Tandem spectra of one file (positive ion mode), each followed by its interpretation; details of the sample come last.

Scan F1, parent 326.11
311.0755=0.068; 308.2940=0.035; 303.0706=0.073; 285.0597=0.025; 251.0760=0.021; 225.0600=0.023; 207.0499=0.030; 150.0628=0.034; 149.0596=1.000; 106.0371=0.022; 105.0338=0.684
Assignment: No annotation. It comes off at 4.8 min.

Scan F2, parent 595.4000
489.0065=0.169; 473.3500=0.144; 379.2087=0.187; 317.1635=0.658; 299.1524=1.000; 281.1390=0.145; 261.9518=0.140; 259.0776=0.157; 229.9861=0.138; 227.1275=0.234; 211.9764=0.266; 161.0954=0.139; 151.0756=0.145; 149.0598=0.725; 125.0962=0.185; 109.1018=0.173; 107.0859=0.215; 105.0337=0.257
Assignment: Low-mass fragments fit 151.0756 C9H11O2+, 125.0962 C8H13O+, 107.0859 C8H11+. It comes off at 4.8 min.

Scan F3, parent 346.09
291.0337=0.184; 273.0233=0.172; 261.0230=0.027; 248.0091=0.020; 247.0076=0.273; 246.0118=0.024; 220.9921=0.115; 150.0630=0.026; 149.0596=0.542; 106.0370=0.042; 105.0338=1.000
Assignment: No annotation. It comes off at 4.8 min.

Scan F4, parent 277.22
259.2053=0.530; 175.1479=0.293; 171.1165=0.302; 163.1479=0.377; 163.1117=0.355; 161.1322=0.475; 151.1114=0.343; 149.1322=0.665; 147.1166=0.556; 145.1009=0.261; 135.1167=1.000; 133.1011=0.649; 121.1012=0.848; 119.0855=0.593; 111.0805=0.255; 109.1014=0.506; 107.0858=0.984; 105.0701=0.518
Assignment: No annotation. It comes off at 4.8 min.

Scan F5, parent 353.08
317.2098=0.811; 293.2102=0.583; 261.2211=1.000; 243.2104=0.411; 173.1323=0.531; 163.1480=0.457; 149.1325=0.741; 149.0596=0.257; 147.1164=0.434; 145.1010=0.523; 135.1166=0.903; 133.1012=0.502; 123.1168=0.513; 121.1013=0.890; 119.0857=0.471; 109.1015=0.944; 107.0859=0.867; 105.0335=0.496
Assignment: Low-mass fragments fit 173.1323 C13H17+, 149.1325 C11H17+, 147.1164 C11H15+, 145.1010 C11H13+, 135.1166 C10H15+, 133.1012 C10H13+, 123.1168 C9H15+, 119.0857 C9H11+, 109.1015 C8H13+, 107.0859 C8H11+. It comes off at 4.9 min.

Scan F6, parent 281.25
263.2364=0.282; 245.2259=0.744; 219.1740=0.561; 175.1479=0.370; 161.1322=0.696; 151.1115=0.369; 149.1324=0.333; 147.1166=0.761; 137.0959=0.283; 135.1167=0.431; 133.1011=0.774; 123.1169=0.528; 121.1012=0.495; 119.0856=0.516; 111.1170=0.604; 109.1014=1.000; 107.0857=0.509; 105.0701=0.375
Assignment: Unknown. It comes off at 4.9 min.

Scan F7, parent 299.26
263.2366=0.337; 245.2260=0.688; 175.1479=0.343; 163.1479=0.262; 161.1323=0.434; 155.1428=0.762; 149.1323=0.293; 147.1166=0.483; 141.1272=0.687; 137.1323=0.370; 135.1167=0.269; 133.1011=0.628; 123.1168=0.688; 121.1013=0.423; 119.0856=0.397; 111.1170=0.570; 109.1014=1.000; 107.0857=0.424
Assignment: Low-mass fragments fit 123.1168 C9H15+, 111.1170 C8H15+, 109.1014 C8H13+. It comes off at 4.9 min.

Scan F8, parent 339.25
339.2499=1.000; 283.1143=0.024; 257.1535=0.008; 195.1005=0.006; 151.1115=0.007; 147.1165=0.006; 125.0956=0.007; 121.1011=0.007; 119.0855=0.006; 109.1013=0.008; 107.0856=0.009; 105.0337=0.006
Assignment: Low-mass fragments fit 119.0855 C9H11+, 109.1013 C8H13+, 107.0856 C8H11+. It comes off at 4.9 min.

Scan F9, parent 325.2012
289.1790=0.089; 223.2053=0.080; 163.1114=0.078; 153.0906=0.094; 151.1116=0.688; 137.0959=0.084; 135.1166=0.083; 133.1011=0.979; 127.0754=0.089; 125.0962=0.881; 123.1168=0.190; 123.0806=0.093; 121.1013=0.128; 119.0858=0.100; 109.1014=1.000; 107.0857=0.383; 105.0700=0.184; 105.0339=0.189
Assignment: Low-mass fragments fit 163.1114 C11H15O+, 151.1116 C10H15O+, 137.0959 C9H13O+, 135.1166 C10H15+, 133.1011 C10H13+, 127.0754 C7H11O2+, 125.0962 C8H13O+, 123.1168 C9H15+, 123.0806 C8H11O+, 119.0858 C9H11+, 109.1014 C8H13+, 107.0857 C8H11+, 105.0700 C8H9+. It comes off at 4.9 min.

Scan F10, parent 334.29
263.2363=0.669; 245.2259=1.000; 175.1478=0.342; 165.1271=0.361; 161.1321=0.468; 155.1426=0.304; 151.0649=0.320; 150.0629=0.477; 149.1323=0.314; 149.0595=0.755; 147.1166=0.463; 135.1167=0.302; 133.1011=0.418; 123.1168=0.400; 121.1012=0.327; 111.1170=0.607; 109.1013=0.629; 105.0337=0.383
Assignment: Low-mass fragments fit 133.1011 C10H13+, 123.1168 C9H15+, 111.1170 C8H15+, 109.1013 C8H13+. It comes off at 4.9 min.

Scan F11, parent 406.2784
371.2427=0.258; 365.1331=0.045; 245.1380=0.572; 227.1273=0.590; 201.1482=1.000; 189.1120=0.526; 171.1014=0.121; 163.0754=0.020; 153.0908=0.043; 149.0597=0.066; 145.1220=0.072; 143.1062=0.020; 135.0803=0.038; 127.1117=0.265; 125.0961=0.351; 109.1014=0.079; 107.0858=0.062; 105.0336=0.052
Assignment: Low-mass fragments fit 171.1014 C9H15O3+, 145.1220 C8H17O2+, 127.1117 C8H15O+, 125.0961 C8H13O+, 109.1014 C8H13+, 107.0858 C8H11+. It comes off at 5.0 min.

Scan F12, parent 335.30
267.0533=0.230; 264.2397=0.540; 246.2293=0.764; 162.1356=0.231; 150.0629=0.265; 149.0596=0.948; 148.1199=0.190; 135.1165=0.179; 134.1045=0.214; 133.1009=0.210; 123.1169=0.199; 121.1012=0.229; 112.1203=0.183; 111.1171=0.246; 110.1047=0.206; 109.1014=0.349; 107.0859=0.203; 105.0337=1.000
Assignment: Low-mass fragments fit 135.1165 C10H15+, 133.1009 C10H13+, 123.1169 C9H15+, 111.1171 C8H15+, 109.1014 C8H13+, 107.0859 C8H11+. It comes off at 5.0 min.

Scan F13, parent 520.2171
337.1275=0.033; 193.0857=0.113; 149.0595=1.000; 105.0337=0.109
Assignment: No annotation. It comes off at 5.0 min.

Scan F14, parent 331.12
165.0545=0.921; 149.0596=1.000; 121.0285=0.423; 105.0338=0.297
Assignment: Unknown. It comes off at 5.0 min.

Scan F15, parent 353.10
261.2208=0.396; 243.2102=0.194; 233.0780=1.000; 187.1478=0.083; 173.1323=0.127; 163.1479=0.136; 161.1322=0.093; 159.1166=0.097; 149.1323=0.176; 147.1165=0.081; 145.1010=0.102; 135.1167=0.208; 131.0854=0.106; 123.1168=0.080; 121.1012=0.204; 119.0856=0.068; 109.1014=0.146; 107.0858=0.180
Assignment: Low-mass fragments fit 159.1166 C12H15+, 149.1323 C11H17+, 147.1165 C11H15+, 145.1010 C11H13+, 135.1167 C10H15+, 131.0854 C10H11+, 123.1168 C9H15+, 119.0856 C9H11+, 109.1014 C8H13+, 107.0858 C8H11+. It comes off at 5.0 min.

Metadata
The study covers: Homo sapiens, Felis catus
Instrument: qExactive
Preparation in this study: Swabs extracted 2 h in 70% methanol, dried, redissolved in methanol; Vanquish UHPLC C18 Kinetex column, water/acetonitrile with 0.1% formic acid gradient, QExactive positive mode data-dependent MS/MS.
Study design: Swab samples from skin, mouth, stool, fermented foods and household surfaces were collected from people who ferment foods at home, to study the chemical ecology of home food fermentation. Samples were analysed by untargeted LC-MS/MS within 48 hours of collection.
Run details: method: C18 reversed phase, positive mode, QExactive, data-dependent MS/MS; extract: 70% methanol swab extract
Project: Fermentation Festival Samples GNPS
